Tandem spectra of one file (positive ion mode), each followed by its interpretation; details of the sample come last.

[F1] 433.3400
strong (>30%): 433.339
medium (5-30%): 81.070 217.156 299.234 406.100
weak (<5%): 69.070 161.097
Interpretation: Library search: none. Candidate ion formulas, none certain: C26H45N2O3+, score 0.27. Small ions: 81.070 C6H9+, 69.070 C5H9+. Observed at 447 s.

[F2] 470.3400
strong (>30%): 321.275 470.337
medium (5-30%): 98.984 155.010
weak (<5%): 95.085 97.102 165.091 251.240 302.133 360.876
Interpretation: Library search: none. No formula scored well. Small ions: 97.102 C7H13+, 95.085 C7H11+. Observed at 445 s.

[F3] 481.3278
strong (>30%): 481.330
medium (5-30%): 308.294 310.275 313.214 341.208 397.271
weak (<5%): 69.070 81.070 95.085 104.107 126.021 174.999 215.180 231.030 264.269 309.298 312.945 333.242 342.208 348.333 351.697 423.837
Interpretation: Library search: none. No formula scored well. Small ions: 104.107 C5H14NO+, 95.085 C7H11+, 81.070 C6H9+, 69.070 C5H9+. Observed at 378 s.

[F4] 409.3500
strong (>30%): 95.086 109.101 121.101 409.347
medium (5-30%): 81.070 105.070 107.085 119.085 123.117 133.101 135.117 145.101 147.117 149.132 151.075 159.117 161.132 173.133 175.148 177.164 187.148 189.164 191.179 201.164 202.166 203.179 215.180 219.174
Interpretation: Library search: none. Candidate ion formulas, none certain: C26H49OS+, score 0.15. Small ions: 173.133 C13H17+, 161.132 C12H17+, 159.117 C12H15+, 149.132 C11H17+, 147.117 C11H15+, 145.101 C11H13+, 135.117 C10H15+, 133.101 C10H13+, 123.117 C9H15+, 121.101 C9H13+, 119.085 C9H11+, 109.101 C8H13+, 107.085 C8H11+, 105.070 C8H9+, 95.086 C7H11+, 81.070 C6H9+. Observed at 421 s.

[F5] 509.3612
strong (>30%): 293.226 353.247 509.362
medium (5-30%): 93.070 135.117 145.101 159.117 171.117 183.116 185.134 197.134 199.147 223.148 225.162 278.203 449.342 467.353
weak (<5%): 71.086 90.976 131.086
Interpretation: Tentatively dehydropachymic acid, C=C(CCC(C(=O)O)C1C(O)CC2(C)C3=CCC4C(C)(CCC(OC(C)=O)C4(C)C)C3=CCC12C)C(C)C (C33H50O5, [M+H-H2O]+). Confidence 0.53. Observed at 450 s.
Fragment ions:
  509.362 = precursor
  467.353 = C31H47O3+ (C2H2O lost)
  449.342 = C31H45O2+ (C2H4O2 lost)
  353.247 = C24H33O2+
  293.226 = C22H29+
  223.148 = C17H19+
  199.147 = C15H19+
  183.116 = C14H15+
  171.117 = C13H15+
  159.117 = C12H15+
  145.101 = C11H13+
  135.117 = C10H15+
  131.086 = C10H11+
  93.070 = C7H9+
  71.086 = C5H11+
Structure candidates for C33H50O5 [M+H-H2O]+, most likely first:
  dehydropachymic acid, C=C(CCC(C(=O)O)C1C(O)CC2(C)C3=CCC4C(C)(CCC(OC(C)=O)C4(C)C)C3=CCC12C)C(C)C: 0.53
  not listed: 0.47

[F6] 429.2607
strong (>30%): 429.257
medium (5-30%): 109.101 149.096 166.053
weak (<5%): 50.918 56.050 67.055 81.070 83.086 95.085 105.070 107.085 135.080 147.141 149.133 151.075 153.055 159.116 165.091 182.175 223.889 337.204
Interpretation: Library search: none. No formula scored well. Small ions: 159.116 C12H15+, 153.055 C8H9O3+, 149.133 C11H17+, 135.080 C9H11O+, 109.101 C8H13+, 107.085 C8H11+, 105.070 C8H9+, 95.085 C7H11+, 83.086 C6H11+, 81.070 C6H9+, 67.055 C5H7+, 56.050 C3H6N+. Observed at 387 s.

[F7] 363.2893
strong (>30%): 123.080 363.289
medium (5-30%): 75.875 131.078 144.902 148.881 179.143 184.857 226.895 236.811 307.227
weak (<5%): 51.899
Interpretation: Ion formula C23H39O3+; adduct and structure open. Likely class: Fatty Acyls. A better scan would help confirm this. Confidence 0.96. Observed at 535 s.
Fragment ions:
  363.289 = precursor
  307.227 = C19H31O3+ (C4H8 lost)
  179.143 = C12H19O+
  123.080 = C8H11O+

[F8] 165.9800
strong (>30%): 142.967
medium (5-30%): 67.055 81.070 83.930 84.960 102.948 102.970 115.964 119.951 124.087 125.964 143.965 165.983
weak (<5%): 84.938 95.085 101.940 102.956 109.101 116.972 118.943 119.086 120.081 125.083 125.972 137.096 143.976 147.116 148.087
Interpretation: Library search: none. No formula scored well. Observed at 455 s.

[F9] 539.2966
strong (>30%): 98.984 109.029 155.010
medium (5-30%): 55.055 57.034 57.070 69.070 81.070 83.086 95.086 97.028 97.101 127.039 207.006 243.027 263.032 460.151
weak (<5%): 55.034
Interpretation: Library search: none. Candidate ion formulas, none certain: C25H48O10P+, score 0.59; C30H44NaO7+, score 0.36. The first would be C25H47O10P as [M+H]+. Under C25H48O10P+: assigned ions: 263.032 C9H12O7P+, 243.027 C6H12O8P+, 207.006 C6H8O6P+, 155.010 C3H8O5P+, 127.039 C6H7O3+, 109.029 C6H5O2+, 98.984 H4O4P+, 97.101 C7H13+, 97.028 C5H5O2+, 95.086 C7H11+, 83.086 C6H11+, 81.070 C6H9+, 69.070 C5H9+, 57.070 C4H9+, 57.034 C3H5O+, 55.055 C4H7+. Observed at 391 s.

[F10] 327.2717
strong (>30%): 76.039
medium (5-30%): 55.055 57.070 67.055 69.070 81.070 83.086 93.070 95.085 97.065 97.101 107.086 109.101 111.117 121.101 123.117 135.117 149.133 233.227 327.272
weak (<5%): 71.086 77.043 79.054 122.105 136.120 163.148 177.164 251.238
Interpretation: Probably FA 17:1 amide of glycine, C19H35NO3, as [M+H]+. What was isolated is the M+1 isotope of that ion. Confidence 0.71. Observed at 408 s.

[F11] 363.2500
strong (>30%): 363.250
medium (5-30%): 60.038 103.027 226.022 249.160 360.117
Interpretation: Best ion formula, uncertain: C20H36NaO4+. Observed at 489 s.

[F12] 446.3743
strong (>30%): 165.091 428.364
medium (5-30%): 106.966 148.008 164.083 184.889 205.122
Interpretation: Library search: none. Candidate ion formulas, none certain: C27H48N3O2+, score 0.30; C25H53NO3P+, score 0.19. Neutral losses: H2O to 428.364. Observed at 527 s.

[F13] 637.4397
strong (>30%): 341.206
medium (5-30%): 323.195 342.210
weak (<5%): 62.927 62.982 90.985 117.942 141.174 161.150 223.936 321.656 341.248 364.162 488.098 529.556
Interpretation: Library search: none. Candidate ion formulas, none certain: C35H61N2O8+, score 0.08. Observed at 381 s.

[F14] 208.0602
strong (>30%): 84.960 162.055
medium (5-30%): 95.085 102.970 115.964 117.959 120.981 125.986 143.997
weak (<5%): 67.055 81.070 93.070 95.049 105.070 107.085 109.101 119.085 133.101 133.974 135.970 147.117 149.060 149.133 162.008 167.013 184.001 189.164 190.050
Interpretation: Best ion formula, uncertain: C10H10NO4+. The call may need more than this one scan. Much of the strong signal is not assigned to this ion. Observed at 378 s.

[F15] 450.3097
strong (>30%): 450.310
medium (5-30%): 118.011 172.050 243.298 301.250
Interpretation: Best ion formula, uncertain: C24H46NNaO3P+. Observed at 477 s.

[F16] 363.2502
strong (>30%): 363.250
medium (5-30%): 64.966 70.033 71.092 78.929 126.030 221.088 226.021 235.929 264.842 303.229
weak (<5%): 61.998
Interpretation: Best ion formula, uncertain: C20H36NaO4+. Observed at 448 s.

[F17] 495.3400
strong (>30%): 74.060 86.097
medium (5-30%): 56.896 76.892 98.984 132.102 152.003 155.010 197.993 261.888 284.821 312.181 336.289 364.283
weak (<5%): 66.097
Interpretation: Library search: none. No formula scored well. Small ions: 132.102 C6H14NO2+, 86.097 C5H12N+, 74.060 C3H8NO+. Observed at 439 s.

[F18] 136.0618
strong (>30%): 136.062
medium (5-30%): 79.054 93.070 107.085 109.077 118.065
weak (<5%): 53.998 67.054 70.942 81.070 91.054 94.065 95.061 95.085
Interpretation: Best ion formula, uncertain: C5H6N5+. The call may need more than this one scan. Observed at 505 s.

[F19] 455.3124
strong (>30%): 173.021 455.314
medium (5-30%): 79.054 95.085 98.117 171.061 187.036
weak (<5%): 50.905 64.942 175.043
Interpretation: Likely formula C27H44O4 ([M+Na]+, ion C27H44NaO4+). Confidence 0.70. Observed at 500 s.
Fragment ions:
  455.314 = precursor
  187.036 = C9H8NaO3+
  173.021 = C8H6NaO3+
  95.085 = C7H11+
  79.054 = C6H7+
Structure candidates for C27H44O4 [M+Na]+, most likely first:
  Calcitetrol, C=C1C(=CC=C2CCCC3(C)C2CCC3C(C)CCC(O)C(C)(C)O)CC(O)CC1O: 0.28
  not listed: 0.72

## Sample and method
Species: Homo sapiens
Instrument: Q Exactive
Study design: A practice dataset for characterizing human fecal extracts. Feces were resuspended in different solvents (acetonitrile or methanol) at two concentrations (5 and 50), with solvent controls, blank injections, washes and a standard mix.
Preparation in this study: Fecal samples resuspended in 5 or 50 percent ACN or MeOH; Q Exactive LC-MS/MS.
Run details: material: feces; extract: 50% methanol
Title: Fecal characterization test dataset
Keywords: feces
